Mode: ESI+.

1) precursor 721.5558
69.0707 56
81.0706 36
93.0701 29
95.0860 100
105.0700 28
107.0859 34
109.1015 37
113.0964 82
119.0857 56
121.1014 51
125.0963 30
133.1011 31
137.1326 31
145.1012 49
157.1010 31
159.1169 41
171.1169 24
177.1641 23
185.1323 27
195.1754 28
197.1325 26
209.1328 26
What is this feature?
Small ions: 145.1012 C11H13+, 137.1326 C10H17+, 125.0963 C8H13O+, 121.1014 C9H13+, 119.0857 C9H11+, 113.0964 C7H13O+, 109.1015 C8H13+, 107.0859 C8H11+, 105.0700 C8H9+, 95.0860 C7H11+, 93.0701 C7H9+, 81.0706 C6H9+, 69.0707 C5H9+. No confident formula. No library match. Observed at 15.6 min.

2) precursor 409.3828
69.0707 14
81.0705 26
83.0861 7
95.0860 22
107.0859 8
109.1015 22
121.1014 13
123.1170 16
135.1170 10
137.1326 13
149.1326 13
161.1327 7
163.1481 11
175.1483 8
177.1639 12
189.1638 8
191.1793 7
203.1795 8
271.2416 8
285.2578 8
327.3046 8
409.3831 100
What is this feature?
Composition C30H49+; not identified further. A better scan would help confirm this. (p = 0.95). Observed at 15.7 min.
Peaks:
  69.0707 C5H9+
  81.0705 C6H9+
  83.0861 C6H11+
  95.0860 C7H11+
  107.0859 C8H11+
  109.1015 C8H13+
  121.1014 C9H13+
  123.1170 C9H15+
  135.1170 C10H15+
  137.1326 C10H17+
  149.1326 C11H17+
  161.1327 C12H17+
  163.1481 C12H19+
  175.1483 C13H19+
  177.1639 C13H21+
  189.1638 C14H21+
  191.1793 C14H23+
  203.1795 C15H23+
  409.3831 precursor

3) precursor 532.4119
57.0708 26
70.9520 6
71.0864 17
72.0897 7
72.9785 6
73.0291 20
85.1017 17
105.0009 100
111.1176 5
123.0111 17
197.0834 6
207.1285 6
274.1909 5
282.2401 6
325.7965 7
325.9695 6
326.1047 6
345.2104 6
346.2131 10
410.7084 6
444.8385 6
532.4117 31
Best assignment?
Likely CCCCCCCCCCCCOC(=O)CCSCCC(=O)OCCCCCCC(O)CCCCC or a close isomer (C30H58O5S, [M+H]+). Likely class: Carboxylic acids and derivatives. What was isolated is the M+1 isotope of that ion. (p = 0.79). Observed at 15.9 min.

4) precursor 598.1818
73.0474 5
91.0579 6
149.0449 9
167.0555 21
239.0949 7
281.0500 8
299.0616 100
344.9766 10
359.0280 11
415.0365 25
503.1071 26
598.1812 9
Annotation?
Likely siloxane background ion. (p = 0.95). Observed at 15.9 min.

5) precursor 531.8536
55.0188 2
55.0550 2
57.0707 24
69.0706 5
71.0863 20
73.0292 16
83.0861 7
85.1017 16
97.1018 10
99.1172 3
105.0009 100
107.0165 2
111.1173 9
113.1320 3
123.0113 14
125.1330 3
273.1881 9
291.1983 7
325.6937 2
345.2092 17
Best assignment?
Small ions: 111.1173 C8H15+, 97.1018 C7H13+, 85.1017 C6H13+, 83.0861 C6H11+, 73.0292 C3H5O2+, 71.0863 C5H11+. No confident formula. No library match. Observed at 16.0 min.

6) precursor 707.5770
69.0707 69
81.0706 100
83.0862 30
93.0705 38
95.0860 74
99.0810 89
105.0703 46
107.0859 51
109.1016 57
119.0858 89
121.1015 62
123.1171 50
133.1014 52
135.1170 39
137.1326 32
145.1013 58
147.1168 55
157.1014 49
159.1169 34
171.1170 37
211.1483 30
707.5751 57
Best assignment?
Formula candidates: C50H75O2+ 0.84; C38H79N2O9+ 0.13. Top candidate: [M+H]+ of C50H74O2. If C50H75O2+: main product ions: 211.1483 C16H19+, 171.1170 C13H15+, 159.1169 C12H15+, 157.1014 C12H13+, 147.1168 C11H15+, 145.1013 C11H13+, 137.1326 C10H17+, 135.1170 C10H15+, 133.1014 C10H13+, 123.1171 C9H15+, 121.1015 C9H13+, 119.0858 C9H11+, 109.1016 C8H13+, 107.0859 C8H11+, 105.0703 C8H9+, 99.0810 C6H11O+, 95.0860 C7H11+, 93.0705 C7H9+, 83.0862 C6H11+, 81.0706 C6H9+, 69.0707 C5H9+. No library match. Observed at 16.1 min.

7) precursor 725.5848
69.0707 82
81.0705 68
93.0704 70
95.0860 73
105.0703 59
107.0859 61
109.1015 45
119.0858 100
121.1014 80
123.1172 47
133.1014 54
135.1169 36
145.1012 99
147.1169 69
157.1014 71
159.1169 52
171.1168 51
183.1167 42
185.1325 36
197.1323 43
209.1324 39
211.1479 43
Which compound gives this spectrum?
Small ions: 159.1169 C12H15+, 157.1014 C12H13+, 145.1012 C11H13+, 135.1169 C10H15+, 133.1014 C10H13+, 123.1172 C9H15+, 121.1014 C9H13+, 119.0858 C9H11+, 109.1015 C8H13+, 107.0859 C8H11+, 105.0703 C8H9+, 95.0860 C7H11+, 93.0704 C7H9+, 81.0705 C6H9+, 69.0707 C5H9+. No confident formula. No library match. Observed at 16.1 min.

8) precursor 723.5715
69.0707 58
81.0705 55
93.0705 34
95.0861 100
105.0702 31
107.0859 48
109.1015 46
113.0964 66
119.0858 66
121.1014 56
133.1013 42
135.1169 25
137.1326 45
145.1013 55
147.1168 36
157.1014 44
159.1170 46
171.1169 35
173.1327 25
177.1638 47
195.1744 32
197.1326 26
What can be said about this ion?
Small ions: 173.1327 C13H17+, 159.1170 C12H15+, 157.1014 C12H13+, 145.1013 C11H13+, 137.1326 C10H17+, 135.1169 C10H15+, 133.1013 C10H13+, 121.1014 C9H13+, 119.0858 C9H11+, 113.0964 C7H13O+, 109.1015 C8H13+, 107.0859 C8H11+, 105.0702 C8H9+, 95.0861 C7H11+, 93.0705 C7H9+, 81.0705 C6H9+, 69.0707 C5H9+. No confident formula. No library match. Observed at 16.1 min.

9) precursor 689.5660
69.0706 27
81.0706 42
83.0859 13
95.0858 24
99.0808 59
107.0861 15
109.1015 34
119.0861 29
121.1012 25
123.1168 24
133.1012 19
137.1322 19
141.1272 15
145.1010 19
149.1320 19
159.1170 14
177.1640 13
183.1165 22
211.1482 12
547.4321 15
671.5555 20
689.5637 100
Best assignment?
Formula candidates: C50H73O+ 0.74. Top candidate: [M+H]+ of C50H72O. If C50H73O+: peaks explained: 671.5555 C50H71+, 547.4321 C41H55+, 211.1482 C16H19+, 177.1640 C13H21+, 159.1170 C12H15+, 145.1010 C11H13+, 141.1272 C9H17O+, 137.1322 C10H17+, 133.1012 C10H13+, 123.1168 C9H15+, 121.1012 C9H13+, 119.0861 C9H11+, 109.1015 C8H13+, 107.0861 C8H11+, 99.0808 C6H11O+, 95.0858 C7H11+, 83.0859 C6H11+, 81.0706 C6H9+, 69.0706 C5H9+. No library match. Observed at 16.1 min.

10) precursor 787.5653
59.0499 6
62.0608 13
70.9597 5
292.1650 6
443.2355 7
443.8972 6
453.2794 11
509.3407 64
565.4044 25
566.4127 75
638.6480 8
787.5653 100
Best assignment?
Small ions: 62.0608 C2H8NO+, 59.0499 C3H7O+. No confident formula. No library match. Observed at 16.3 min.

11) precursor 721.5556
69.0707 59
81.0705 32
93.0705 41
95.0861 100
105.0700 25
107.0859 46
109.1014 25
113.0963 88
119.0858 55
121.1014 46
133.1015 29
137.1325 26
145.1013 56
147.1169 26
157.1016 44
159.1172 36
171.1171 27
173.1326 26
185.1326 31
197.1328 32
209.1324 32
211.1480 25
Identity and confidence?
Formula candidates: C50H73O3+ 0.69. Top candidate: [M+H]+ of C50H72O3. If C50H73O3+: peaks explained: 209.1324 C16H17+, 197.1328 C15H17+, 185.1326 C14H17+, 173.1326 C13H17+, 171.1171 C13H15+, 159.1172 C12H15+, 157.1016 C12H13+, 147.1169 C11H15+, 145.1013 C11H13+, 137.1325 C10H17+, 133.1015 C10H13+, 121.1014 C9H13+, 119.0858 C9H11+, 113.0963 C7H13O+, 109.1014 C8H13+, 107.0859 C8H11+, 105.0700 C8H9+, 95.0861 C7H11+, 93.0705 C7H9+, 81.0705 C6H9+, 69.0707 C5H9+. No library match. Observed at 16.3 min.

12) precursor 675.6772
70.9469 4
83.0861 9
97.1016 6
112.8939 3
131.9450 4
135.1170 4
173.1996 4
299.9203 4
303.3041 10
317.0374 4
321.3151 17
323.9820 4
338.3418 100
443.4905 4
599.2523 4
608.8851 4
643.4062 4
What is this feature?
Composition C44H87N2O2+; not identified further. Observed at 16.4 min.

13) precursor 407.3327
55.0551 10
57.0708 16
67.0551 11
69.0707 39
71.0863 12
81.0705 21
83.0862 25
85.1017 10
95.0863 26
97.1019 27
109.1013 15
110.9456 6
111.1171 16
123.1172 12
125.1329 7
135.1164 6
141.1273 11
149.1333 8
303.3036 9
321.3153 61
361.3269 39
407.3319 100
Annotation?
Small ions: 149.1333 C11H17+, 125.1329 C9H17+, 123.1172 C9H15+, 111.1171 C8H15+, 109.1013 C8H13+, 97.1019 C7H13+, 95.0863 C7H11+, 85.1017 C6H13+, 83.0862 C6H11+, 81.0705 C6H9+, 71.0863 C5H11+, 69.0707 C5H9+, 67.0551 C5H7+. No confident formula. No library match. Observed at 16.5 min.

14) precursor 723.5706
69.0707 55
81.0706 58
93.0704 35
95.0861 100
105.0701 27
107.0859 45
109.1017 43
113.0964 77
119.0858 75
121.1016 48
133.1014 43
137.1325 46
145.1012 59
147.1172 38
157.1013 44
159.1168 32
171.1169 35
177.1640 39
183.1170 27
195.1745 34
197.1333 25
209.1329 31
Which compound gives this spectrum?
Small ions: 157.1013 C12H13+, 147.1172 C11H15+, 137.1325 C10H17+, 133.1014 C10H13+, 121.1016 C9H13+, 119.0858 C9H11+, 113.0964 C7H13O+, 109.1017 C8H13+, 107.0859 C8H11+, 105.0701 C8H9+, 95.0861 C7H11+, 93.0704 C7H9+, 81.0706 C6H9+, 69.0707 C5H9+. No confident formula. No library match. Observed at 16.7 min.

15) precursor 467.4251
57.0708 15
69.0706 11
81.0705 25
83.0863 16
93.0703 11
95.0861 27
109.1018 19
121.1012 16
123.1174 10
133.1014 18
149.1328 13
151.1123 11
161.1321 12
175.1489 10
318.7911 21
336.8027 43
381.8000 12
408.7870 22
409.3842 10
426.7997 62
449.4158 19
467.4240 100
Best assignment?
Composition C33H55O+; not identified further. A better scan would help confirm this. (p = 0.96). Observed at 16.7 min.
Peaks:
  57.0708 C4H9+
  69.0706 C5H9+
  81.0705 C6H9+
  83.0863 C6H11+
  93.0703 C7H9+
  95.0861 C7H11+
  109.1018 C8H13+
  121.1012 C9H13+
  123.1174 C9H15+
  133.1014 C10H13+
  149.1328 C11H17+
  151.1123 C10H15O+
  175.1489 C13H19+
  409.3842 C30H49+ loss of C3H6O
  449.4158 C33H53+ loss of H2O
  467.4240 precursor

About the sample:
Organism: Natronolimnobius baerhuensis
Instrument: Q Exactive
Strain: JCM 12253
Material: archaeal cells, intact polar lipids
Data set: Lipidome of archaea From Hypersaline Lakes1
